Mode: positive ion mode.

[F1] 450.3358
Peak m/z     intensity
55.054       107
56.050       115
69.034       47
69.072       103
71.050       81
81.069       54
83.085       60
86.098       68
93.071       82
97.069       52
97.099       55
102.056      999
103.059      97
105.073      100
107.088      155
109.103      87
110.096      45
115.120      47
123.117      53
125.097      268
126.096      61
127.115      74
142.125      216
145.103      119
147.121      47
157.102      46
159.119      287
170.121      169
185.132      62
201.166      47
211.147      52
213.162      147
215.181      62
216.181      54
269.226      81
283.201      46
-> Fragments with one fitting formula: 123.117 C9H15+, 102.056 C4H8NO2+, 93.071 C7H9+, 86.098 C5H12N+, 83.085 C6H11+, 71.050 C4H7O+, 56.050 C3H6N+, 55.054 C4H7+. No formula scored well. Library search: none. RT 79 s.

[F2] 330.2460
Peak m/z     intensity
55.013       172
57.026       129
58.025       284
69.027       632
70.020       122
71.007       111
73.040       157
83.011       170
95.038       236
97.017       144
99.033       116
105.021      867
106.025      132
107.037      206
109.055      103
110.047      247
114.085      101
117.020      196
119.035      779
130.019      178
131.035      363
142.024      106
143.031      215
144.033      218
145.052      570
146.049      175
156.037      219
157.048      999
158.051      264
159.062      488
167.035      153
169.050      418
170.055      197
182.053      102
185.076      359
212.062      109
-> Fragments with one fitting formula: 73.040 C2H5N2O+. No formula scored well. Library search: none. RT 83 s.

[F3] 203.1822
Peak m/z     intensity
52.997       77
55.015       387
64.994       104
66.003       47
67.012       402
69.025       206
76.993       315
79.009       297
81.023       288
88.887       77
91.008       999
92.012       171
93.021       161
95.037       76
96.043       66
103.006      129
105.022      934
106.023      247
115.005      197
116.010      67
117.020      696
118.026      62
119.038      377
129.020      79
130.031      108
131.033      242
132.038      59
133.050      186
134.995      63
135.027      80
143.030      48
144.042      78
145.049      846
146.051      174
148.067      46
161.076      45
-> Ion formula probably C12H27S+. Much of the strong signal is not assigned to this ion. RT 87 s.

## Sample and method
Source given for the study: Marine sponges, algae and tunicates
Study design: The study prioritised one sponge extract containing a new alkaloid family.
Extract: n-BuOH partition of EtOH extract
Material: marine sponge n-BuOH extract
Method: UPLC-QTOF MS/MS, Agilent 6545
Dataset: Marine Specimens Lab
